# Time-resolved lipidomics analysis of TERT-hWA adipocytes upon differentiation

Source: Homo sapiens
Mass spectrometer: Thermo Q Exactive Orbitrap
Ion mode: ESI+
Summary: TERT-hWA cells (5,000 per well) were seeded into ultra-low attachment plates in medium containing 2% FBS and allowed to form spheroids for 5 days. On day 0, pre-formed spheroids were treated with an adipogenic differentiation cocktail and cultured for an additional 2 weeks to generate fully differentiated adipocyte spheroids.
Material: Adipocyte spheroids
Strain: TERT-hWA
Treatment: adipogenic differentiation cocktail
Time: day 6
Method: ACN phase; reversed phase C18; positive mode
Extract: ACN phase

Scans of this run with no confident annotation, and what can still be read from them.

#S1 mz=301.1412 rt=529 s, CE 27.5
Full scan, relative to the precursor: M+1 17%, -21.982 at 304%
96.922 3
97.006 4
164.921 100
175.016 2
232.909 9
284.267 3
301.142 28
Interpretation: Ion formula C16H22NaO4+; adduct and structure open. Another ion of the same compound would help confirm this. Some main peaks are unassigned, so the spectrum may be mixed.

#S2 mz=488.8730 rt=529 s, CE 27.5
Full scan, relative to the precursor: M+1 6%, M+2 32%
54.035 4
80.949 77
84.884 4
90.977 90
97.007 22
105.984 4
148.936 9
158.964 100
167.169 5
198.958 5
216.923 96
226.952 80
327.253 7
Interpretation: Likely inorganic or metal-containing ion.

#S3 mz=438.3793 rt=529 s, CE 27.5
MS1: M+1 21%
57.071 6 C4H9+
71.086 10 C5H11+
75.897 4
77.030 4
80.949 12
89.060 100
90.977 10
97.007 26
98.920 6
107.071 8 C4H11O3+
107.967 5
128.954 5
133.086 96
149.024 7
149.118 11 C7H17O3+
150.027 6
151.096 11 C6H15O4+
158.965 10
164.921 9
177.113 10
179.098 5
195.123 7 C8H19O5+
204.931 4
210.896 4
239.149 71 C10H23O6+
247.764 5
249.293 4
331.177 5
343.282 4
Interpretation: Ion C23H52NO6+, likely [M+NH4]+ of C23H48O6; structure open.
Structure candidates for C23H48O6 [M+NH4]+, most likely first: 2-[2-[2-[2-(2-tridecoxyethoxy)ethoxy]ethoxy]ethoxy]ethanol, CCCCCCCCCCCCCOCCOCCOCCOCCOCCO (30%) | CCCCCCCCCCCC(C)OCCOCCOCCOCCOCCO (in silico) (7%) | other (63%)

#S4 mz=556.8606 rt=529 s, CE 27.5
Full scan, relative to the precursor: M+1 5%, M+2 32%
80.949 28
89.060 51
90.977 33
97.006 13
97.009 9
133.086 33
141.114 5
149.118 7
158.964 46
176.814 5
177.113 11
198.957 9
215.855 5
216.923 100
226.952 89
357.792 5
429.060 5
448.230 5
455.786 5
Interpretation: Likely inorganic or metal-containing ion.

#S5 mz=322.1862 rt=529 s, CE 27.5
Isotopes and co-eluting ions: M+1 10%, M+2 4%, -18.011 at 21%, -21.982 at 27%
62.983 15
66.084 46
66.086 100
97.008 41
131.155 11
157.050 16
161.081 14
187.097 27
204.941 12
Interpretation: By mass alone: 161.081 C7H13O4+, 131.155 C7H19N2+. No confident formula. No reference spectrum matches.

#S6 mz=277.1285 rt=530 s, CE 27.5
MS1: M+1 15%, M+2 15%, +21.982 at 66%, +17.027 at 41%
66.056 17
80.949 8
82.946 7
90.977 5
97.007 4
129.019 4
133.050 7 C5H9O4+
149.024 3
157.050 100 C7H9O4+
171.138 2
217.108 7 C10H17O5+ (C2H4O2 lost)
Interpretation: [M+H]+ of C12H20O7, probably Triethyl citrate, CCOC(=O)CC(O)(CC(=O)OCC)C(=O)OCC.
Structure candidates for C12H20O7 [M+H]+, most likely first: Triethyl citrate, CCOC(=O)CC(O)(CC(=O)OCC)C(=O)OCC (86%) | other (14%)

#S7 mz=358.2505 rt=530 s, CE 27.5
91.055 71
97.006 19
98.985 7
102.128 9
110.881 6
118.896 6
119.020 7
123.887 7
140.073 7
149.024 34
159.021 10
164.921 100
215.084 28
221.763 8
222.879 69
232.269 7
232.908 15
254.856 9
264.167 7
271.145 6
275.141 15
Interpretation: By mass alone: 102.128 C6H16N+, 91.055 C7H7+. No confident formula. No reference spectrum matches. The spectrum may be mixed.

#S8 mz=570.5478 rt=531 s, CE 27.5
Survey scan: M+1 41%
55.055 7 C4H7+
57.071 73 C4H9+
67.055 37 C5H7+
69.071 41 C5H9+
71.086 76 C5H11+
72.089 6
73.096 8
81.071 64 C6H9+
82.077 7
83.086 40 C6H11+
85.102 41 C6H13+
86.105 5
89.060 18
93.070 10 C7H9+
95.086 82 C7H11+
96.092 7
97.005 5
97.009 8
97.102 28 C7H13+
107.086 11 C8H11+
109.102 53 C8H13+
111.117 16 C8H15+
121.102 31 C9H13+
123.117 23 C9H15+
125.133 5 C9H17+
133.086 16
135.117 28 C10H15+
137.133 9 C10H17+
149.133 13 C11H17+
158.192 5
177.113 5
225.222 14 C15H29O+
243.233 6 C15H31O2+
254.287 7
272.297 23
570.549 100 precursor
Interpretation: Tentative composition C35H72NO4+. The call may need more than this one scan.

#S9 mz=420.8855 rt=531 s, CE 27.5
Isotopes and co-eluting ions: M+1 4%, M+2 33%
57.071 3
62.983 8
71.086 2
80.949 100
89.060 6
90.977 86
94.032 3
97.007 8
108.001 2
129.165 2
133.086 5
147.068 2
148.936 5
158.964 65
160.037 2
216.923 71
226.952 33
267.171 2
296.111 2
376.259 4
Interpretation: Likely inorganic or metal-containing ion.

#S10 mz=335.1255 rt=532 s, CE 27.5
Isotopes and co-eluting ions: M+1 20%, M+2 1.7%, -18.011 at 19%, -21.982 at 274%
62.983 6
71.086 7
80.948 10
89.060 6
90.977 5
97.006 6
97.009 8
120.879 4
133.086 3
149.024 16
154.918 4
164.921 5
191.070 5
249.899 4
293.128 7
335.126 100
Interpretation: Ion formula C19H20NaO4+; adduct and structure open. Another ion of the same compound would help confirm this.

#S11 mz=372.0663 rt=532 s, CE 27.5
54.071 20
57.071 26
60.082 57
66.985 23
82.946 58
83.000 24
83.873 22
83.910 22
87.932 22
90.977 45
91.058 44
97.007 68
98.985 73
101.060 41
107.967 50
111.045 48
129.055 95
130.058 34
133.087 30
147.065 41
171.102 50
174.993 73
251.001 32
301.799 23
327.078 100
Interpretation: By mass alone: 171.102 C9H15O3+, 147.065 C6H11O4+, 133.087 C6H13O3+, 129.055 C6H9O3+, 111.045 C6H7O2+, 101.060 C5H9O2+. No confident formula. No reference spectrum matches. The spectrum may be mixed.

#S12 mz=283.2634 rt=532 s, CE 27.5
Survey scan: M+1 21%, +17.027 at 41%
57.034 5 C3H5O+
57.071 21 C4H9+
67.055 20 C5H7+
69.071 21 C5H9+
71.050 15 C4H7O+
71.086 9 C5H11+
81.071 34 C6H9+
83.086 30 C6H11+
85.066 7 C5H9O+
85.102 8 C6H13+
89.060 26
95.086 47 C7H11+
97.009 22
97.102 16 C7H13+
99.081 9 C6H11O+
107.086 11 C8H11+
109.102 31 C8H13+
111.117 9 C8H15+
114.962 11
121.101 19 C9H13+
123.117 16 C9H15+
127.112 4 C8H15O+
133.086 15
135.117 21 C10H15+
147.998 14
149.133 16 C11H17+
151.149 6 C11H19+
155.143 5 C10H19O+
163.149 8
164.921 18
229.019 7
247.243 13 C18H31+ (2 H2O lost)
265.180 5
265.218 7
265.253 6 C18H33O+ (H2O lost)
283.264 100 precursor
Interpretation: Ion C18H35O2+, likely [M+H]+ of C18H34O2; structure open.

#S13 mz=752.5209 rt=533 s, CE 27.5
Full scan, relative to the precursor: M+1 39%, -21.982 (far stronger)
69.071 3
73.974 2
75.921 2
81.071 4 C6H9+
86.097 36 C5H12N+
90.951 2
97.005 6
97.009 14
97.102 4
121.101 2
135.003 3
146.982 100 C2H5NaO4P+
158.964 4
184.074 10
187.115 2
207.039 4 C5H13NaO5P+
214.912 2
216.923 13
218.920 10
226.952 11
228.854 3
228.865 5
277.768 2
332.238 3
439.223 4 C21H37NaO6P+
492.834 3
547.473 29 C35H63O4+
565.721 3
569.455 55
572.723 3
693.446 11
752.521 6 precursor
Interpretation: Ion formula C40H76NNaO8P+; adduct and structure open. Likely class: Glycerophospholipids.

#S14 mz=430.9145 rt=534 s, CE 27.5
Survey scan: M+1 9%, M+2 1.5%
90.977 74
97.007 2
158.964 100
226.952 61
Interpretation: Reads as salt cluster ion (C6H6O12Na7+).

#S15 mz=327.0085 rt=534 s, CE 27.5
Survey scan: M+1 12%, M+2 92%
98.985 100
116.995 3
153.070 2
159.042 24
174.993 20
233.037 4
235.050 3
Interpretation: Tentative composition C9H19Cl3O4P+.

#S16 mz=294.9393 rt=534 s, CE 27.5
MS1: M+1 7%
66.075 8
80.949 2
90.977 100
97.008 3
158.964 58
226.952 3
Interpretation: Likely inorganic or metal-containing ion.
